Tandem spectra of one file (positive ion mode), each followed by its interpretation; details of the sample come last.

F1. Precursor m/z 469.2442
55.0548	228 = C4H7+
67.0547	156 = C5H7+
81.0702	256 = C6H9+
83.0858	269 = C6H11+
93.0703	183 = C7H9+
97.1013	682 = C7H13+
107.0857	273 = C8H11+
125.0963	1000 = C8H13O+
133.1014	394 = C10H13+
161.0963	297 = C11H13O+
189.1124	551 = C9H17O4+
225.1127	210 = C12H17O4+
227.1281	192 = C12H19O4+
469.2426	991 = C24H37O9+ precursor
Result: Best ion formula, uncertain: C24H37O9+. Retention 247 s.

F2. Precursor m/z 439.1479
85.0399	51 = C3H5N2O+
233.0788	851 = C11H14NaO4+
317.1113	313 = C14H18N2NaO5+
439.1480	1000 = C21H24N2NaO7+ precursor
Result: C21H24N2NaO7+; most likely C21H24N2O7 as [M+Na]+. No structure assigned. Retention 245 s.

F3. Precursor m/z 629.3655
56.0500	53 = C3H6N+
67.0548	62 = C5H7+
97.1014	112 = C7H13+
109.1015	100 = C8H13+
125.0962	120 = C8H13O+
137.0964	78 = C9H13O+
154.1230	1000 = C9H16NO+
172.1342	55 = C9H18NO2+
189.1121	75 = C9H17O4+
197.1288	68 = C10H17N2O2+
227.1282	167 = C12H19O4+
380.2426	55 = C21H34NO5+
398.2543	108 = C21H36NO6+
586.3574	59 = C30H52NO10+ loss of HNCO
Result: C31H53N2O11+; most likely C31H52N2O11 as [M+H]+. No structure assigned. Retention 260 s.

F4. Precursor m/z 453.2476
83.0858	159 = C6H11+
95.0855	195 = C7H11+
97.1012	358 = C7H13+
107.0856	242 = C8H11+
125.0962	506 = C8H13O+
135.1170	414 = C10H15+
145.1016	203 = C11H13+
163.1118	655 = C11H15O+
189.1118	240 = C9H17O4+
209.1151	290
227.1281	1000 = C12H19O4+
233.0788	695
331.1264	184
453.2469	951 = C24H37O8+ precursor
Result: Best ion formula, uncertain: C24H37O8+. Another ion of the same compound would help confirm this. Retention 257 s.

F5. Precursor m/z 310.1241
71.0131	144
82.9895	52 = H4O3P+
100.0216	534 = C4H6NS+
116.0166	441 = C4H6NOS+
118.0322	469 = C4H8NOS+
166.9565	1000 = C3H4O4PS+
184.9668	41
223.0190	51 = C7H12O4PS+ loss of C5H13N
254.0609	43 = C8H17NO4PS+ loss of C4H8
Result: C12H25NO4PS+; most likely C12H24NO4PS as [M+H]+. No structure assigned. Retention 248 s.

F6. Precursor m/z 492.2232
89.0597	272 = C4H9O2+
95.0852	49 = C7H11+
105.0334	61 = C7H5O+
121.9080	42
123.9427	45
149.0234	520 = C8H5O3+
149.0599	1000 = C9H9O2+
175.1124	88 = C12H15O+
193.0866	170 = C11H13O3+
217.8190	43
237.0748	99
Result: C25H34NO9+; most likely C25H30O9 as [M+NH4]+. No structure assigned. Retention 252 s.

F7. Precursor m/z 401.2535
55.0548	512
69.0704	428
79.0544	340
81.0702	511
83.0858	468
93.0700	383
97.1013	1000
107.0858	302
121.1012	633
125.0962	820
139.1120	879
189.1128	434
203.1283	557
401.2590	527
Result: Formula candidates: C21H37O7+ (100% of fragment height). If right, neutral C21H36O7, [M+H]+. Under C21H37O7+: main product ions: 203.1283 C10H19O4+, 189.1128 C9H17O4+, 139.1120 C9H15O+, 125.0962 C8H13O+, 121.1012 C9H13+, 107.0858 C8H11+, 97.1013 C7H13+, 93.0700 C7H9+, 83.0858 C6H11+, 81.0702 C6H9+, 79.0544 C6H7+, 69.0704 C5H9+, 55.0548 C4H7+. Retention 244 s.

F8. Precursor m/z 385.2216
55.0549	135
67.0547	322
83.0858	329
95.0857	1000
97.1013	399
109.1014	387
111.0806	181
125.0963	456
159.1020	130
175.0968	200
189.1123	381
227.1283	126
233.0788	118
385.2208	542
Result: Formula candidates: C20H33O7+ (89% of fragment height). Under C20H33O7+: fragments: 227.1283 C12H19O4+, 189.1123 C9H17O4+, 175.0968 C8H15O4+, 159.1020 C8H15O3+, 125.0963 C8H13O+, 111.0806 C7H11O+, 109.1014 C8H13+, 97.1013 C7H13+, 95.0857 C7H11+, 83.0858 C6H11+, 67.0547 C5H7+, 55.0549 C4H7+. Retention 242 s.

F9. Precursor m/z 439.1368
67.0547	90 = C5H7+
81.0700	131 = C6H9+
83.0857	79 = C6H11+
93.0700	114 = C7H9+
97.1014	170 = C7H13+
105.0338	127 = C7H5O+
107.0858	124 = C8H11+
125.0963	217 = C8H13O+
149.1326	65 = C11H17+
163.0754	249 = C10H11O2+
189.1131	118 = C9H17O4+
233.0787	305 = C11H14NaO4+
381.0948	147 = C19H18NaO7+ loss of C3H6O
439.1364	1000 = C22H24NaO8+ precursor
Result: C22H24NaO8+; most likely C22H24O8 as [M+Na]+. No structure assigned. Retention 263 s.

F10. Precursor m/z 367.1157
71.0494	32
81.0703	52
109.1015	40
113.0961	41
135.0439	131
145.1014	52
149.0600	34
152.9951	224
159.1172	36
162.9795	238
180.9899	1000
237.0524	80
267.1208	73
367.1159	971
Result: Formula candidates: C14H24O9P+ (92% of fragment height); C16H24KO7+ (95% of fragment height). Under C14H24O9P+: assigned ions: 237.0524 C8H14O6P+, 180.9899 C4H6O6P+, 162.9795 C4H4O5P+, 152.9951 C3H6O5P+, 145.1014 C11H13+, 135.0439 C8H7O2+, 113.0961 C7H13O+, 81.0703 C6H9+. Retention 262 s.

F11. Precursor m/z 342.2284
105.0336	241 = C7H5O+
106.0367	146
109.1013	185 = C8H13+
137.0961	221 = C9H13O+
149.0599	541 = C9H9O2+
150.0633	422
152.1070	292 = C9H14NO+
154.1228	238 = C9H16NO+
170.1177	764 = C9H16NO2+
172.1334	296 = C9H18NO2+
280.2275	225 = C17H30NO2+ loss of CH2O3
298.2383	581 = C17H32NO3+ loss of CO2
306.2067	171 = C18H28NO3+ loss of 2 H2O
342.2281	1000 = C18H32NO5+ precursor
Result: Composition C18H32NO5+; not identified further. A better scan would help confirm this. Retention 250 s.

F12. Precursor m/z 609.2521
95.0494	241 = C6H7O+
105.0700	427 = C8H9+
117.0701	276 = C9H9+
128.0622	213 = C10H8+•
129.0699	320 = C10H9+
131.0857	208 = C10H11+
143.0856	1000 = C11H11+
169.1015	437 = C13H13+
227.1435	757 = C16H19O+
369.1683	251 = C20H26NaO5+
429.1909	208
489.2097	337 = C24H34NaO9+
549.2288	578
609.2513	880 = C28H42NaO13+ precursor
Result: C28H42NaO13+; most likely C28H42O13 as [M+Na]+. No structure assigned. Retention 255 s.

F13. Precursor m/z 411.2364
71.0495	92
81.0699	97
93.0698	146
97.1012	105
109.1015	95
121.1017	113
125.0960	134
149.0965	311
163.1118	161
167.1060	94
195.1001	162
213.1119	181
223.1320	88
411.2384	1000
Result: Fragments with one fitting formula: 163.1118 C11H15O+, 149.0965 C10H13O+, 125.0960 C8H13O+, 121.1017 C9H13+, 109.1015 C8H13+, 97.1012 C7H13+, 93.0698 C7H9+, 81.0699 C6H9+, 71.0495 C4H7O+. Retention 239 s.

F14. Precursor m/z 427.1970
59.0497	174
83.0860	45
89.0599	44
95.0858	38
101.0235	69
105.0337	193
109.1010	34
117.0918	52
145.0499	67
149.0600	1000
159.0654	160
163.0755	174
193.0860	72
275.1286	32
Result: Formula candidates: C21H31O9+ (97% of fragment height); C22H35O4S2+ (100% of fragment height). If right, neutral C21H30O9, [M+H]+. Under C21H31O9+: fragments: 193.0860 C11H13O3+, 163.0755 C10H11O2+, 159.0654 C7H11O4+, 149.0600 C9H9O2+, 145.0499 C6H9O4+, 117.0918 C6H13O2+, 105.0337 C7H5O+, 101.0235 C4H5O3+, 89.0599 C4H9O2+, 83.0860 C6H11+, 59.0497 C3H7O+. Retention 248 s.

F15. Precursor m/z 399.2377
55.0548	148 = C4H7+
67.0547	571 = C5H7+
81.0702	160 = C6H9+
83.0857	189 = C6H11+
95.0856	102 = C7H11+
97.1013	629 = C7H13+
107.0856	200 = C8H11+
109.1013	1000 = C8H13+
125.0962	766 = C8H13O+
171.1022	104 = C9H15O3+
173.1177	203 = C9H17O3+
189.1121	494 = C9H17O4+
227.1281	190 = C12H19O4+
399.2381	575 = C21H35O7+ precursor
Result: C21H35O7+; most likely C21H34O7 as [M+H]+. No structure assigned. Retention 253 s.

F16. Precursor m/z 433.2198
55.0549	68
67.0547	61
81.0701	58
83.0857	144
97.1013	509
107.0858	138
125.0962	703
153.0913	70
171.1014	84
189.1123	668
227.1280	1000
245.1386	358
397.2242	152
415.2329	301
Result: Fragments with one fitting formula: 125.0962 C8H13O+, 107.0858 C8H11+, 97.1013 C7H13+, 83.0857 C6H11+, 81.0701 C6H9+, 67.0547 C5H7+, 55.0549 C4H7+. Formula candidates: C22H34NaO7+ (86% of fragment height). Retention 239 s.

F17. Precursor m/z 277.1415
67.0547	55 = C5H7+
79.0545	54 = C6H7+
81.0701	92 = C6H9+
93.0701	120 = C7H9+
95.0857	79 = C7H11+
107.0857	89 = C8H11+
109.1013	51 = C8H13+
119.0857	51 = C9H11+
121.1013	97 = C9H13+
133.1013	59 = C10H13+
135.1168	96 = C10H15+
147.1170	51 = C11H15+
149.1327	57 = C11H17+
277.1415	1000 = C14H22NaO4+ precursor
Result: C14H22NaO4+; most likely C14H22O4 as [M+Na]+. No structure assigned. Retention 246 s.

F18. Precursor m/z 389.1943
81.0703	87 = C6H9+
105.0695	49 = C8H9+
107.0853	48 = C8H11+
115.9988	45
133.0625	105 = C7H10NaO+
144.9277	45
147.0779	47 = C8H12NaO+
163.0737	122 = C8H12NaO2+
175.0733	161 = C9H12NaO2+
179.0681	159 = C8H12NaO3+
190.0967	70
233.0784	350 = C11H14NaO4+
233.1151	88 = C12H18NaO3+
389.1942	1000 = C20H30NaO6+ precursor
Result: Best ion formula, uncertain: C20H30NaO6+. A better scan would help confirm this. Retention 242 s.

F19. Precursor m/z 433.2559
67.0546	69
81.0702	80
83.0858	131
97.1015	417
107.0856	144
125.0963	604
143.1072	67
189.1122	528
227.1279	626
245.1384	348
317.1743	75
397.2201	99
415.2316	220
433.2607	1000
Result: Fragments with one fitting formula: 143.1072 C8H15O2+, 125.0963 C8H13O+, 107.0856 C8H11+, 97.1015 C7H13+, 83.0858 C6H11+, 81.0702 C6H9+, 67.0546 C5H7+. Formula candidates: C23H38NaO6+ (86% of fragment height). Retention 238 s.

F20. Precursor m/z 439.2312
81.0703	49 = C6H9+
93.0699	45 = C7H9+
95.0853	44 = C7H11+
97.1011	48 = C7H13+
105.0336	47 = C7H5O+
149.0599	171 = C9H9O2+
177.1268	44 = C12H17O+
256.0270	44
299.8225	41
333.7590	40
379.1696	71
389.3101	47
398.9542	44
439.2294	1000 = C21H36NaO8+ precursor
Result: C21H36NaO8+; most likely C21H36O8 as [M+Na]+. No structure assigned. A better scan would help confirm this. Retention 257 s.

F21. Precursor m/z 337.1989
75.0687	8
81.0704	10 = C6H9+
95.0855	17 = C7H11+
99.0808	10 = C6H11O+
107.0861	13 = C8H11+
123.0809	16 = C8H11O+
137.0962	9 = C9H13O+
151.1120	13 = C10H15O+
209.0787	70 = C9H14NaO4+
209.1142	47 = C10H18NaO3+
223.0948	60 = C10H16NaO4+
319.1918	17
319.2265	25
337.1995	1000 = C17H30NaO5+ precursor
Result: Best ion formula, uncertain: C17H30NaO5+. A better scan would help confirm this. Retention 259 s.

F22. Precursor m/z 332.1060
60.0448	99 = C2H6NO+
122.0036	36
140.0142	802
177.0289	1000 = C4H11NaO4P+
195.0392	33
276.0436	31
332.1057	591 = C12H24NNaO4PS+ precursor
Result: Best ion formula, uncertain: C12H24NNaO4PS+. Retention 248 s.

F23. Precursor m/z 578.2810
81.0702	122 = C6H9+
91.0543	102 = C7H7+
95.0493	657 = C6H7O+
117.0701	201 = C9H9+
121.0649	91 = C8H9O+
131.0857	187 = C10H11+
143.0857	814 = C11H11+
147.0806	114 = C10H11O+
155.0856	117 = C12H11+
157.1016	107 = C12H13+
159.1169	281 = C12H15+
183.1171	234 = C14H15+
201.1276	1000 = C14H17O+
261.1486	177 = C16H21O3+
Result: C26H44NO13+; most likely C26H40O13 as [M+NH4]+. No structure assigned. Retention 246 s.

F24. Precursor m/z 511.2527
83.0494	74 = C5H7O+
89.0599	147 = C4H9O2+
95.0489	74 = C6H7O+
107.0858	104 = C8H11+
121.0649	155 = C8H9O+
121.1017	100 = C9H13+
125.0967	99 = C8H13O+
189.0907	89 = C12H13O2+
189.1126	99 = C9H17O4+
211.0939	81 = C9H16NaO4+
267.1212	545 = C12H20NaO5+
323.1471	165 = C15H24NaO6+
391.1372	137
511.2492	1000 = C24H40NaO10+ precursor
Result: Best ion formula, uncertain: C24H40NaO10+. A better scan would help confirm this. Retention 237 s.

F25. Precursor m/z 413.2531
55.0548	288 = C4H7+
67.0546	308 = C5H7+
81.0701	647 = C6H9+
83.0858	491 = C6H11+
93.0700	227 = C7H9+
97.1014	892 = C7H13+
107.0857	321 = C8H11+
123.1169	1000 = C9H15+
125.0963	868 = C8H13O+
133.1014	426 = C10H13+
187.1330	445 = C10H19O3+
189.1121	622 = C9H17O4+
227.1277	324 = C12H19O4+
413.2519	699 = C22H37O7+ precursor
Result: Best ion formula, uncertain: C22H37O7+. Retention 260 s.

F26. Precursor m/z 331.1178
95.0496	85 = C6H7O+
105.0336	124 = C7H5O+
107.0856	70 = C8H11+
113.0598	106 = C6H9O2+
121.0286	437 = C7H5O2+
149.0599	704 = C9H9O2+
165.0550	1000 = C9H9O3+
197.0122	424
215.0231	206
256.0735	71
267.0534	363
285.0651	98
313.1834	86
331.1180	246 = C18H19O6+ precursor
Result: C18H19O6+; most likely C18H18O6 as [M+H]+. No structure assigned. Retention 253 s.
Structure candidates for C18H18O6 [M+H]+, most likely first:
- O=C(OCCOCCOC(=O)c1ccc(O)cc1)c1ccccc1 (in silico): 0.09
- O=C(OCCOCCOC(=O)c1ccccc1O)c1ccccc1 (in silico): 0.08
- other: 0.83

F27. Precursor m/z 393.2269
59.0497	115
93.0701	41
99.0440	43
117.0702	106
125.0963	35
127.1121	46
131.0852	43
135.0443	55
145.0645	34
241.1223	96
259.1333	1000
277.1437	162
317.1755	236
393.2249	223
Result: Formula candidates: C22H33O6+ (94% of fragment height). Under C22H33O6+: fragment formulas: 317.1755 C19H25O4+, 277.1437 C16H21O4+, 259.1333 C16H19O3+, 135.0443 C8H7O2+, 131.0852 C10H11+, 127.1121 C8H15O+, 117.0702 C9H9+, 99.0440 C5H7O2+, 93.0701 C7H9+, 59.0497 C3H7O+. Retention 241 s.

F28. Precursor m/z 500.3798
57.0341	70 = C3H5O+
59.0497	1000 = C3H7O+
115.0755	31
117.0912	382 = C6H13O2+
175.1332	135 = C9H19O3+
233.1749	35
Result: [M+NH4]+ of C24H50O9, probably PPG (8), CC(O)COC(C)COC(C)COC(C)COC(C)COC(C)COC(C)COC(C)CO. Retention 240 s.
Structure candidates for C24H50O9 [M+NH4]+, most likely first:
- PPG (8), CC(O)COC(C)COC(C)COC(C)COC(C)COC(C)COC(C)COC(C)CO: 0.72
- CC(O)COC(C)COC(C)COC(C)COCC(C)OCC(C)OCC(C)OCC(C)O: 0.06
- other: 0.22

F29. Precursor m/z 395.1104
71.0497	68 = C4H7O+
93.0702	74 = C7H9+
95.0854	87 = C7H11+
99.0442	126 = C5H7O2+
107.0855	71 = C8H11+
123.0802	70 = C8H11O+
125.0959	219 = C8H13O+
127.1119	78 = C8H15O+
133.1015	65 = C10H13+
149.0596	121 = C9H9O2+
233.0783	247 = C11H14NaO4+
335.2192	118
354.1027	132
395.1112	1000 = C20H20NaO7+ precursor
Result: C20H20NaO7+; most likely C20H20O7 as [M+Na]+. No structure assigned. Retention 256 s.

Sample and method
Sample origin: Homo sapiens
Instrument: Q Exactive
Method: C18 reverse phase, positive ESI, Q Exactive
Clinical group: Staphylococcus aureus device infection
Time: day 21
Extract: ethanol-water (1:1)
Treatment: bacteriophage therapy with antibiotics
Material: skin swab
Dataset: Bacteriophage
Tags: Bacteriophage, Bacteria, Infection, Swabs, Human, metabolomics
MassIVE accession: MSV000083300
